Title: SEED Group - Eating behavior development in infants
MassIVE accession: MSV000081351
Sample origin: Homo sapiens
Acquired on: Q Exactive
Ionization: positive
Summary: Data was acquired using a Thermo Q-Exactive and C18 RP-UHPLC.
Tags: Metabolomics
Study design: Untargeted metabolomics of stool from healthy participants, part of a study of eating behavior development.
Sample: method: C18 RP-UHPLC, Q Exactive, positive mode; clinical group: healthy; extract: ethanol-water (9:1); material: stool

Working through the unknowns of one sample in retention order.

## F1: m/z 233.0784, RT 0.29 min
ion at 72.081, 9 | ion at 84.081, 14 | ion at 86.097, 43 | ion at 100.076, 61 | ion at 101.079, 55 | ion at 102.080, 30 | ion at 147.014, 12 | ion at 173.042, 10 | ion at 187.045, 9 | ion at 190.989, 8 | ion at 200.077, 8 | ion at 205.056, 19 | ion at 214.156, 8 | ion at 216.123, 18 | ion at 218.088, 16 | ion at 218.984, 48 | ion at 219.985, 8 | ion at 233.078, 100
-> Small ions: 100.076 C5H10NO+, 86.097 C5H12N+, 84.081 C5H10N+, 72.081 C4H10N+. Possible markers: 86.097 (leucine or isoleucine immonium), 84.081 (lysine or pipecolate immonium). Formula: undetermined. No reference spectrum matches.

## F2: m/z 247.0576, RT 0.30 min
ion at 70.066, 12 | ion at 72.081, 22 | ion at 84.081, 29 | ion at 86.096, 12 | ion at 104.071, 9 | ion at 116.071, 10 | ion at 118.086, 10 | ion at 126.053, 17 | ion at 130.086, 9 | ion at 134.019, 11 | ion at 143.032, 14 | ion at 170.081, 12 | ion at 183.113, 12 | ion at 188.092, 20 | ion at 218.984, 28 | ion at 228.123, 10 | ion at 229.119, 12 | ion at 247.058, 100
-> Small ions: 170.081 C8H12NO3+, 130.086 C6H12NO2+, 118.086 C5H12NO2+, 116.071 C5H10NO2+, 104.071 C4H10NO2+, 86.096 C5H12N+, 84.081 C5H10N+, 72.081 C4H10N+, 70.066 C4H8N+. Possible markers: 86.096 (leucine or isoleucine immonium), 84.081 (lysine or pipecolate immonium), 70.066 (proline immonium). Formula: undetermined. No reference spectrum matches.

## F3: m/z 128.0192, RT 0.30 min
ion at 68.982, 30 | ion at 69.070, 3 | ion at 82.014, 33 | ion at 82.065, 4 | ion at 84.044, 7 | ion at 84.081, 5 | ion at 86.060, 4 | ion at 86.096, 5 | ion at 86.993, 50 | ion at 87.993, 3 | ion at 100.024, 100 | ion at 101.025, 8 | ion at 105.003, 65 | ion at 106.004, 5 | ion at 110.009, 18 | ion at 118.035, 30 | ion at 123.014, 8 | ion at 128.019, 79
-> Likely magnesium adduct ion: MgC3H6NO3+.

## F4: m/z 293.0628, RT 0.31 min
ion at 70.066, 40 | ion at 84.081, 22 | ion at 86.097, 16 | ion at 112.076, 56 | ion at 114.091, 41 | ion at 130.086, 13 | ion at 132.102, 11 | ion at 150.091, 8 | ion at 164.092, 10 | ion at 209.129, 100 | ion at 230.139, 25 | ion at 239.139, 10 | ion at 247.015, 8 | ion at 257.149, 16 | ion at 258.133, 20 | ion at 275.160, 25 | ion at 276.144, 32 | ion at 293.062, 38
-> Small ions: 132.102 C6H14NO2+, 130.086 C6H12NO2+, 114.091 C6H12NO+, 112.076 C6H10NO+, 86.097 C5H12N+, 84.081 C5H10N+. Possible markers: 86.097 (leucine or isoleucine immonium), 84.081 (lysine or pipecolate immonium). Formula: undetermined. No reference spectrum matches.

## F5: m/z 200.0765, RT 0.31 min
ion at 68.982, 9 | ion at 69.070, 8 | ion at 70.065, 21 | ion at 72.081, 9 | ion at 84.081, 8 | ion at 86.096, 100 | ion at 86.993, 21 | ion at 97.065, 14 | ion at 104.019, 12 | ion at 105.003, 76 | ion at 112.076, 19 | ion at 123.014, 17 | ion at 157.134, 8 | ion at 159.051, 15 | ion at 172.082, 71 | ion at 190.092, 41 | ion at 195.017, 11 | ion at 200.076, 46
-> Losses from the precursor: CO to 172.082. Formula: undetermined. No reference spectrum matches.

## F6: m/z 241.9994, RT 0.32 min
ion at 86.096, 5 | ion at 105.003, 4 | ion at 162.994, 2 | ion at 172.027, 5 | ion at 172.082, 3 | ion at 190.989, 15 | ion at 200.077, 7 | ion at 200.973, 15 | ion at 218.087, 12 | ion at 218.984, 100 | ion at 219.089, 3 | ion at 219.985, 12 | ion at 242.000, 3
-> Likely inorganic or metal-containing ion. A better scan would help confirm this.

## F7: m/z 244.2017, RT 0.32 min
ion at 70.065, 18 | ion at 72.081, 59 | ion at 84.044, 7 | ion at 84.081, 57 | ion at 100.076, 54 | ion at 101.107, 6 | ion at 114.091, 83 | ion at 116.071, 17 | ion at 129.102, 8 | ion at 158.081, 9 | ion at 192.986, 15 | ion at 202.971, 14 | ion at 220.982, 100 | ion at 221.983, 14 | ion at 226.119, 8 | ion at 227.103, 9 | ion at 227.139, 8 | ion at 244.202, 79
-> Tentative composition C12H26N3O2+.
Peaks:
- 70.065 C4H8N+
- 72.081 C4H10N+
- 84.044 C4H6NO+
- 84.081 C5H10N+
- 100.076 C5H10NO+
- 101.107 C5H13N2+
- 114.091 C6H12NO+
- 116.071 C5H10NO2+
- 129.102 C6H13N2O+
- 244.202 precursor

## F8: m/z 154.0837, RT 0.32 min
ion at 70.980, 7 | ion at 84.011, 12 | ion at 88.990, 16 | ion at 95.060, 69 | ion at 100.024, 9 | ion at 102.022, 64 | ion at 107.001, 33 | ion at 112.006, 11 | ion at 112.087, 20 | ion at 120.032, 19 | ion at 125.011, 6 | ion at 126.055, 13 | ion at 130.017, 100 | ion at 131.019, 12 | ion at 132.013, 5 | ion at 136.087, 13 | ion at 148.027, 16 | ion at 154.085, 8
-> Tentative composition C6H13NNaO2+. A better scan would help confirm this. Much of the strong signal is not assigned to this ion.

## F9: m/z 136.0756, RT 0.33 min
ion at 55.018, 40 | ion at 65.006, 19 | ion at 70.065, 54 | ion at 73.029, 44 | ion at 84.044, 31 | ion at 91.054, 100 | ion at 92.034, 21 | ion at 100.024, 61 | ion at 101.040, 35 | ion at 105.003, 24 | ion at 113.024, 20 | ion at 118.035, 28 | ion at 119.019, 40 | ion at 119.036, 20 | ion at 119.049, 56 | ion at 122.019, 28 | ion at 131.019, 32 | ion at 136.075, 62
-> The ion is C8H10NO+. Possibly formed in the source.

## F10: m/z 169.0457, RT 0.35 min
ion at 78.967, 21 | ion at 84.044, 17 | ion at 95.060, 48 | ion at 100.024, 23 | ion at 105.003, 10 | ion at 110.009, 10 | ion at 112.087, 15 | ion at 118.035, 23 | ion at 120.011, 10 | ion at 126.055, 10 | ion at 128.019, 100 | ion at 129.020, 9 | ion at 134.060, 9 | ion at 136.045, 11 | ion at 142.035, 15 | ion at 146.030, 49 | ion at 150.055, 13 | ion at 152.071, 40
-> Likely magnesium adduct ion: MgC5H9N2O3+. A better scan would help confirm this.

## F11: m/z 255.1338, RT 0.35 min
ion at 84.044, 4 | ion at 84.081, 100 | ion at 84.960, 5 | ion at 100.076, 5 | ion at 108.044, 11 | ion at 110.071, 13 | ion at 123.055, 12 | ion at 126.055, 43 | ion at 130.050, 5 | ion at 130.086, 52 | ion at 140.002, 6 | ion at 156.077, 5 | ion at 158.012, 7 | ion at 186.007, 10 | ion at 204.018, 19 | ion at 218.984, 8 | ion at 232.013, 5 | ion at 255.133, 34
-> Likely formula C12H18N2O4 ([M+H]+, ion C12H19N2O4+). Class: Carboxylic acids and derivatives.
Structure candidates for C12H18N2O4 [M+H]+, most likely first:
- Pyridosine, Cc1cc(=O)c(O)cn1CCCCC(N)C(=O)O: 0.08
- Furosine, NC(CCCCNCC(=O)c1ccco1)C(=O)O: 0.06
- none of these: 0.86
Peaks:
- 84.044 C4H6NO+
- 84.081 C5H10N+
- 100.076 C5H10NO+
- 108.044 C6H6NO+
- 123.055 C6H7N2O+
- 126.055 C6H8NO2+
- 130.050 C5H8NO3+
- 130.086 C6H12NO2+
- 255.133 precursor

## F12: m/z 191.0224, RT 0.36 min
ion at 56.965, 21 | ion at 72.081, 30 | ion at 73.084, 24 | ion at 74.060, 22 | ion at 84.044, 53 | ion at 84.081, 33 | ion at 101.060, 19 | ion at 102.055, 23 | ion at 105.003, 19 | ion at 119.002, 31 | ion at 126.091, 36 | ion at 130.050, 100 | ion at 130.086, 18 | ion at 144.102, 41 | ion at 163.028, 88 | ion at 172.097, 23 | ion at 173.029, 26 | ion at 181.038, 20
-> Likely calcium adduct ion: CaC5H11O5+. A better scan would help confirm this.

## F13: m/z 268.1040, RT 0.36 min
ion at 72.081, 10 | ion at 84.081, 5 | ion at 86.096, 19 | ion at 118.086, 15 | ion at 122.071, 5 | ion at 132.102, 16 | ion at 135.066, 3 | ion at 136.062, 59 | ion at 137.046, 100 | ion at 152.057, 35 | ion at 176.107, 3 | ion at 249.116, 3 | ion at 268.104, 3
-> Likely Adenosine, Nc1ncnc2c1ncn2C1OC(CO)C(O)C1O (C10H13N5O4, [M+H]+). Class: Purine nucleosides.
Structure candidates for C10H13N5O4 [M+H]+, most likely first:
- Adenosine, Nc1ncnc2c1ncn2C1OC(CO)C(O)C1O: 0.77
- none of these: 0.23
Peaks:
- 72.081 C4H10N+
- 84.081 C5H10N+
- 122.071 C6H8N3+
- 136.062 C5H6N5+ protonated adenine
- 137.046 C5H5N4O+
- 152.057 C5H6N5O+
- 268.104 precursor

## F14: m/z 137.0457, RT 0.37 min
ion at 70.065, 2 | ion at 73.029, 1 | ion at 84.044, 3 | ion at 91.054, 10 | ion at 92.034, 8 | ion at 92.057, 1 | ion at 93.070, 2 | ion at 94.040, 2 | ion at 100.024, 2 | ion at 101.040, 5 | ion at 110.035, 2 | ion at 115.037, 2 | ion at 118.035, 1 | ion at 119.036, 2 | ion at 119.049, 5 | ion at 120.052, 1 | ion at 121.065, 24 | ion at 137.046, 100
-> The ion is C5H5N4O+.

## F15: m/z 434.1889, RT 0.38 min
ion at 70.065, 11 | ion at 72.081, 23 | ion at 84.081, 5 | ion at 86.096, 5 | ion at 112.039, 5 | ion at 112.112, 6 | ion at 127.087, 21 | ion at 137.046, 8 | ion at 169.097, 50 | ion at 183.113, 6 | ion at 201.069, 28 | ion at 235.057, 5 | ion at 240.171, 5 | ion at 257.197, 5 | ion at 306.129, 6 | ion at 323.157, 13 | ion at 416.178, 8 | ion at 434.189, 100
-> Likely formula C17H31N5O4S2 ([M+H]+, ion C17H32N5O4S2+). Class: Carboxylic acids and derivatives.
Peaks:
- 70.065 C4H8N+
- 72.081 C4H10N+
- 84.081 C5H10N+
- 86.096 C5H12N+
- 112.039 C5H6NO2+
- 112.112 C7H14N+
- 127.087 C6H11N2O+
- 169.097 C8H13N2O2+
- 183.113 C9H15N2O2+
- 240.171 C12H22N3O2+
- 257.197 C12H25N4O2+
- 306.129 C12H24N3O2S2+
- 323.157 C12H27N4O2S2+
- 416.178 C17H30N5O3S2+
- 434.189 precursor

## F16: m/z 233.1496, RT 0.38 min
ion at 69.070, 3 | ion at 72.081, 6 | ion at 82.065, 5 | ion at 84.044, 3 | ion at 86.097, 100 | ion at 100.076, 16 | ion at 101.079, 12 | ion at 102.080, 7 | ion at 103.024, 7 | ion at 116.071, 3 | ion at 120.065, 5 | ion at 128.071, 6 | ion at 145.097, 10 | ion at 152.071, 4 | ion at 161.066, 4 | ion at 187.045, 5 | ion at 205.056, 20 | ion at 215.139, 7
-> Likely formula C10H20N2O4 ([M+H]+, ion C10H21N2O4+). Class: Carboxylic acids and derivatives.
Structure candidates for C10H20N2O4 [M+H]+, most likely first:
- Ile-Thr, CCC(C)C(N)C(=O)NC(C(=O)O)C(C)O: 0.14
- none of these: 0.86
Peaks:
- 72.081 C4H10N+
- 82.065 C5H8N+
- 86.097 C5H12N+
- 100.076 C5H10NO+
- 120.065 C4H10NO3+
- 128.071 C6H10NO2+
- 145.097 C6H13N2O2+
- 215.139 C10H19N2O3+

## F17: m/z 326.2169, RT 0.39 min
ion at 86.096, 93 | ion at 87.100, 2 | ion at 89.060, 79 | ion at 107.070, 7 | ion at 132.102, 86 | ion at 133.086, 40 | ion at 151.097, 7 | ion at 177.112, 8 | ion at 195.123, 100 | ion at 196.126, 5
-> Tentative composition C14H32NO7+. This ion alone may not settle the call.
Peaks:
- 86.096 C5H12N+
- 89.060 C4H9O2+
- 107.070 C4H11O3+
- 132.102 C6H14NO2+
- 151.097 C6H15O4+
- 177.112 C8H17O4+
- 195.123 C8H19O5+

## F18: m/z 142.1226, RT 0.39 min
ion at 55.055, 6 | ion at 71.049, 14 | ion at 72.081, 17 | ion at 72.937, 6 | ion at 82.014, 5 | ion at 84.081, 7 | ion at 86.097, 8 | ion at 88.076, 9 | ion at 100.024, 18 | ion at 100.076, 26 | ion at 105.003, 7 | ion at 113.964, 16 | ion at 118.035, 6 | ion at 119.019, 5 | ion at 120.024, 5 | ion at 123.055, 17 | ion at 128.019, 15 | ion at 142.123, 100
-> The ion is C8H16NO+.

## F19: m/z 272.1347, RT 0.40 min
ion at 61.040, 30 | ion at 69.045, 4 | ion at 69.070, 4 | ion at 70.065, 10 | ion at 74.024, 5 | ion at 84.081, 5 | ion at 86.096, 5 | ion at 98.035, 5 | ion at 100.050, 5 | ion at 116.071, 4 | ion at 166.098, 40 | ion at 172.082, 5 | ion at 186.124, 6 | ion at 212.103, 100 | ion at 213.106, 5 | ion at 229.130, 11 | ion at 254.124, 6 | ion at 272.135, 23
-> Likely formula C10H17N5O4 ([M+H]+, ion C10H18N5O4+). Class: Carboxylic acids and derivatives.
Peaks:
- 69.045 C3H5N2+
- 69.070 C5H9+
- 70.065 C4H8N+
- 74.024 C2H4NO2+
- 84.081 C5H10N+
- 86.096 C5H12N+
- 98.035 C3H4N3O+
- 100.050 C3H6N3O+
- 116.071 C5H10NO2+
- 166.098 C8H12N3O+
- 172.082 C5H10N5O2+
- 186.124 C8H16N3O2+
- 212.103 C9H14N3O3+
- 229.130 C9H17N4O3+
- 272.135 precursor

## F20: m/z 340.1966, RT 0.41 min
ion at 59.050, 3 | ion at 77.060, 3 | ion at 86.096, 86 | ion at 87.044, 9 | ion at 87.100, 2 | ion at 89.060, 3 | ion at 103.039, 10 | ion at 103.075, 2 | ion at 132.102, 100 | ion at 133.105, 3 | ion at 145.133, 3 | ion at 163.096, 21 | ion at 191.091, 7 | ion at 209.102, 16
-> Tentative composition C14H30NO8+.
Peaks:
- 86.096 C5H12N+
- 87.044 C4H7O2+
- 103.039 C4H7O3+
- 132.102 C6H14NO2+
- 163.096 C7H15O4+
- 191.091 C8H15O5+
- 209.102 C8H17O6+

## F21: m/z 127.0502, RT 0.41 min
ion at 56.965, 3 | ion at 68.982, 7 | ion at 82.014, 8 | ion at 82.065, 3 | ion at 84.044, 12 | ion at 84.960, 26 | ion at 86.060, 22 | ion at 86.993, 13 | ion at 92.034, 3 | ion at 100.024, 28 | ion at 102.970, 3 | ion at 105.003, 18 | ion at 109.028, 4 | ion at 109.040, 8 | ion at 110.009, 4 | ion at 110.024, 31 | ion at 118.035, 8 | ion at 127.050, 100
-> Likely Thymine, Cc1cnc(O)nc1O (C5H6N2O2, [M+H]+).

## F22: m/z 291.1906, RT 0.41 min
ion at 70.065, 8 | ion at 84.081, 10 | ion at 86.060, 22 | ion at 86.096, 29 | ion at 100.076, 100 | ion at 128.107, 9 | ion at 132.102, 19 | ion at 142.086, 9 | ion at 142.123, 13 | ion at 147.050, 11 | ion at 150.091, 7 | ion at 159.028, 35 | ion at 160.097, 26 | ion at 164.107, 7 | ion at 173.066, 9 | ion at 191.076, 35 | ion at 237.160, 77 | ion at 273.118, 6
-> Likely formula C13H26N2O5 ([M+H]+, ion C13H27N2O5+). A better scan would help confirm this.
Peaks:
- 70.065 C4H8N+
- 84.081 C5H10N+
- 86.060 C4H8NO+
- 86.096 C5H12N+
- 100.076 C5H10NO+
- 128.107 C7H14NO+
- 132.102 C6H14NO2+
- 142.086 C7H12NO2+
- 142.123 C8H16NO+
- 150.091 C9H12NO+
- 160.097 C7H14NO3+
- 164.107 C10H14NO+
- 237.160 C13H21N2O2+

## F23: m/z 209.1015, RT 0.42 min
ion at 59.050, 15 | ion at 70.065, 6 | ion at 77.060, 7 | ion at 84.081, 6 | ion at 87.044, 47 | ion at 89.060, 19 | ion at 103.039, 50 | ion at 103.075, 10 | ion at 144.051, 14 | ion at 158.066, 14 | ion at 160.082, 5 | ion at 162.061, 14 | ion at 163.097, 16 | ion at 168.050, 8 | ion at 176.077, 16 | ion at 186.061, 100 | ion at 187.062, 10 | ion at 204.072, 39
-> The ion is C8H17O6+. Much of the strong signal is not assigned to this ion.

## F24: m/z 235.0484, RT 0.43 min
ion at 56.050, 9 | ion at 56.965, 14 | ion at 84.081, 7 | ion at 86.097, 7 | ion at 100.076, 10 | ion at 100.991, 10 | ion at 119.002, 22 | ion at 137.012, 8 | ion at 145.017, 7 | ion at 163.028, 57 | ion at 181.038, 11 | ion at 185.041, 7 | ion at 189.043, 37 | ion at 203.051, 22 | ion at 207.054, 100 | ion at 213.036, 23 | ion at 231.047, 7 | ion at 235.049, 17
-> Likely metal adduct ion. A better scan would help confirm this.

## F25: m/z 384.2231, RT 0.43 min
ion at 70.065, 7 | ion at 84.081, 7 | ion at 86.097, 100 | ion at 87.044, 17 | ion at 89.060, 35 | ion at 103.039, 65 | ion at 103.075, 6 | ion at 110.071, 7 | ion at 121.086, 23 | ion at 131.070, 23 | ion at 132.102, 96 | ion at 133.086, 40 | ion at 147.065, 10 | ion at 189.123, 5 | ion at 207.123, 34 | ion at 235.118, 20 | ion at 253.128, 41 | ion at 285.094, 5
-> Candidate ion formulas, none certain: C16H34NO9+ (92% of fragment height). Under C16H34NO9+: assigned ions: 253.128 C10H21O7+, 235.118 C10H19O6+, 207.123 C9H19O5+, 147.065 C6H11O4+, 131.070 C6H11O3+, 121.086 C5H13O3+, 103.075 C5H11O2+, 103.039 C4H7O3+, 89.060 C4H9O2+, 87.044 C4H7O2+. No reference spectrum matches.
